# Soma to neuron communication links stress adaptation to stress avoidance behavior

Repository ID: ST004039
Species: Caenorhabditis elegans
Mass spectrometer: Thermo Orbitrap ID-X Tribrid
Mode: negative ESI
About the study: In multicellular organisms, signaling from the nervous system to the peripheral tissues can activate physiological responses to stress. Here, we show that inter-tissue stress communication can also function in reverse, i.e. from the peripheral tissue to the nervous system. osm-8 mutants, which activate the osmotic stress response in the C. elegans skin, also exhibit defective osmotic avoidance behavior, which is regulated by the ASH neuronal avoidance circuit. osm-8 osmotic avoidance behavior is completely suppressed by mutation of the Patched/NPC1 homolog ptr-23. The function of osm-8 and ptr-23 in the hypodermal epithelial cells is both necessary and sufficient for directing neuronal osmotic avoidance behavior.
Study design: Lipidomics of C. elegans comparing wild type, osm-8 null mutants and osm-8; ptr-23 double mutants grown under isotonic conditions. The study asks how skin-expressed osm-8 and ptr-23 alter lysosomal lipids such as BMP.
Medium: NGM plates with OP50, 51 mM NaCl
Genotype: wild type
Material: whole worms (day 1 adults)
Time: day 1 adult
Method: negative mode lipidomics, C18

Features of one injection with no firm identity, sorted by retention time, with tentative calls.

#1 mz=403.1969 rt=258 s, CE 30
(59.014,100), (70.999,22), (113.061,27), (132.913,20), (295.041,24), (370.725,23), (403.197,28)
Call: Composition C19H31O9-; not identified further. This scan alone may not settle the call. Confidence 0.97. The spectrum may be mixed.
Peak assignments: 403.197 = precursor; 113.061 = C6H9O2-; 59.014 = C2H3O2-

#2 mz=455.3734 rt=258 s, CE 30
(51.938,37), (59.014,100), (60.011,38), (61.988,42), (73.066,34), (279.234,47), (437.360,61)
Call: Tentative composition C27H51O5-. This scan alone may not settle the call. Confidence 0.89. The spectrum may be mixed.
Peak assignments: 279.234 = C18H31O2-; 73.066 = C4H9O-; 59.014 = C2H3O2-

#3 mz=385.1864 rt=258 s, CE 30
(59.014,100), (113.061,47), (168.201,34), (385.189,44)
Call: Tentative composition C19H29O8-. Confidence 0.83. The spectrum may be mixed.
Peak assignments: 385.189 = precursor; 113.061 = C6H9O2-; 59.014 = C2H3O2-
